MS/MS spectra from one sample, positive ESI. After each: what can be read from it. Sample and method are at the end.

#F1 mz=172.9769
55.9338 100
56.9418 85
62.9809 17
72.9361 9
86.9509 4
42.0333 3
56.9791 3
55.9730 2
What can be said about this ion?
Likely inorganic or metal-containing ion. Retention 16 s.

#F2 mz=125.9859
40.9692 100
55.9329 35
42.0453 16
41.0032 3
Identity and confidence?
Likely inorganic or metal-containing ion. Retention 22 s.

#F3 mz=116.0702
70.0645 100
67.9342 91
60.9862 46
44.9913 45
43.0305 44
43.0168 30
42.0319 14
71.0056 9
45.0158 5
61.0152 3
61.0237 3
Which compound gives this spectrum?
C5H10NO2+; most likely C5H9NO2 as [M+H]+. No structure assigned. Much of the strong signal is not assigned to this ion. Retention 17 s.

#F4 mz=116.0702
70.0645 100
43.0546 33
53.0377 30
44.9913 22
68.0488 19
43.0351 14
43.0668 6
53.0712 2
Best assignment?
[M+H]+ of C5H9NO2; best candidate, uncertain: Proline, O=C(O)C1CCCN1. Retention 17 s.
Structure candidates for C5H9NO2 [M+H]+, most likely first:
  Proline, O=C(O)C1CCCN1 57%
  other 43%
Peak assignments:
  43.0546 C3H7+ (C2H3NO2 lost)
  53.0377 C4H5+ (CH5NO2 lost)
  68.0488 C4H6N+ (CH4O2 lost)
  70.0645 C4H8N+ (CH2O2 lost)

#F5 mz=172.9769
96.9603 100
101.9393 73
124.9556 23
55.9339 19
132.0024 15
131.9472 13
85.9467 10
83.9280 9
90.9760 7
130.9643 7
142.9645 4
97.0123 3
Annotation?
Likely inorganic or metal-containing ion. Retention 21 s.

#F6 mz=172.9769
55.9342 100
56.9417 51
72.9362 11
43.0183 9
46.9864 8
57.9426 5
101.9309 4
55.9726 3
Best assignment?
Likely inorganic or metal-containing ion. Retention 20 s.

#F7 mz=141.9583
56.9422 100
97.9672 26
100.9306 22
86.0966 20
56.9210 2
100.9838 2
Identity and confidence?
Likely inorganic or metal-containing ion. Retention 17 s.

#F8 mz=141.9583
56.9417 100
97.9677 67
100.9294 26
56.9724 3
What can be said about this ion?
Likely inorganic or metal-containing ion. Retention 13 s.

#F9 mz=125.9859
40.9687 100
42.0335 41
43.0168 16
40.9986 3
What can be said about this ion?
Likely inorganic or metal-containing ion. A better scan would help confirm this. Retention 13 s.

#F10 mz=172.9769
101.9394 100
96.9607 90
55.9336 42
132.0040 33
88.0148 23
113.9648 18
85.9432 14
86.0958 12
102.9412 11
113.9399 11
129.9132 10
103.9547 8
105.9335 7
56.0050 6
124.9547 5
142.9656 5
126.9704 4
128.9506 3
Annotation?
Likely inorganic or metal-containing ion. Retention 12 s.

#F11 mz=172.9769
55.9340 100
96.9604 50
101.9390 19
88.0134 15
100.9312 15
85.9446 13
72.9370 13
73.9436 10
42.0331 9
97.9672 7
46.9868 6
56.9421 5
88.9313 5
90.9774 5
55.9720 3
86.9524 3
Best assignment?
Likely inorganic or metal-containing ion. Retention 12 s.

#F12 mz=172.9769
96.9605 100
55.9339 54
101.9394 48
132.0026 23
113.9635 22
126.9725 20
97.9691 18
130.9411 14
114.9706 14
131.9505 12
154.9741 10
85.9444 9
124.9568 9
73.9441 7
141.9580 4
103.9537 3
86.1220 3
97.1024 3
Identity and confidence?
Likely inorganic or metal-containing ion. Retention 20 s.

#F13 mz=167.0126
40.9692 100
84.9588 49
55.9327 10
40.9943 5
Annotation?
Likely inorganic or metal-containing ion. A better scan would help confirm this. Retention 19 s.

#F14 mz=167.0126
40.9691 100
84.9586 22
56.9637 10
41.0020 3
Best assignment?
Likely inorganic or metal-containing ion. Retention 23 s.

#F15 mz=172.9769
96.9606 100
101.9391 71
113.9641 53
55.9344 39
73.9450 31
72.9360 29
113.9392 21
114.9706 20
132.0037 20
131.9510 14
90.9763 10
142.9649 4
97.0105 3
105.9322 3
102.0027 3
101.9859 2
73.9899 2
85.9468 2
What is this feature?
Likely inorganic or metal-containing ion. Retention 14 s.

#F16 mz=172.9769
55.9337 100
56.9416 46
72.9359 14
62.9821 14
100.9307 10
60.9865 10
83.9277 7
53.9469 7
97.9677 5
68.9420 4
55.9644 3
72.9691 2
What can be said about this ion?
Likely inorganic or metal-containing ion. Retention 22 s.

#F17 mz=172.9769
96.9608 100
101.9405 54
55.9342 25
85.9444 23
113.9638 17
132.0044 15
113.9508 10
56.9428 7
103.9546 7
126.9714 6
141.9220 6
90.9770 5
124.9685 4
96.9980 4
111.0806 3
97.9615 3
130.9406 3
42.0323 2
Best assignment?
Likely inorganic or metal-containing ion. Retention 23 s.

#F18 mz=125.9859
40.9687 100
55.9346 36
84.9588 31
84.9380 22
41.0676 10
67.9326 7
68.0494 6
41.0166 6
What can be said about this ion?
Likely inorganic or metal-containing ion. Retention 16 s.

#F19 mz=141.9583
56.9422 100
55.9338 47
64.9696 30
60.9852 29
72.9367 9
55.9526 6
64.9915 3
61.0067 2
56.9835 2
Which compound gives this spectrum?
Likely inorganic or metal-containing ion. Retention 19 s.

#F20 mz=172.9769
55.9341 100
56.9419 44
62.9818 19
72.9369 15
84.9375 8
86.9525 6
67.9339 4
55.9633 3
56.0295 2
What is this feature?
Likely inorganic or metal-containing ion. Retention 24 s.

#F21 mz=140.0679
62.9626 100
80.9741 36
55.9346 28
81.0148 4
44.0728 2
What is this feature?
Likely inorganic or metal-containing ion. A better scan would help confirm this. Retention 23 s.

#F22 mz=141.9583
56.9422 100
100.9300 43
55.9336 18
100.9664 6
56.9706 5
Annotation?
Likely inorganic or metal-containing ion. Retention 17 s.

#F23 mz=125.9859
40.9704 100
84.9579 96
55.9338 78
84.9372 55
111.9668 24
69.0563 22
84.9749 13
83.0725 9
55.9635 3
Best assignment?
Likely inorganic or metal-containing ion. Retention 22 s.

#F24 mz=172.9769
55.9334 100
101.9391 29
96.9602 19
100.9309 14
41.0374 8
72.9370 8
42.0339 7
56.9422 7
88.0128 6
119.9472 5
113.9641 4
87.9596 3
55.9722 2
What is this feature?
Likely inorganic or metal-containing ion. Retention 21 s.

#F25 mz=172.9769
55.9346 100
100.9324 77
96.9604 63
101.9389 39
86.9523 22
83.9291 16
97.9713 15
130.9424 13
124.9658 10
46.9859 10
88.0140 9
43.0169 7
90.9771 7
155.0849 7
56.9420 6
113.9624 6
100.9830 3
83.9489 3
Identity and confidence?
Likely inorganic or metal-containing ion. Retention 23 s.

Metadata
Source: Thapsia garganica
Preparation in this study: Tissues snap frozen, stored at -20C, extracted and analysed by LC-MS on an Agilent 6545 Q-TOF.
Title: Thapsia Chemical Defense
Accession: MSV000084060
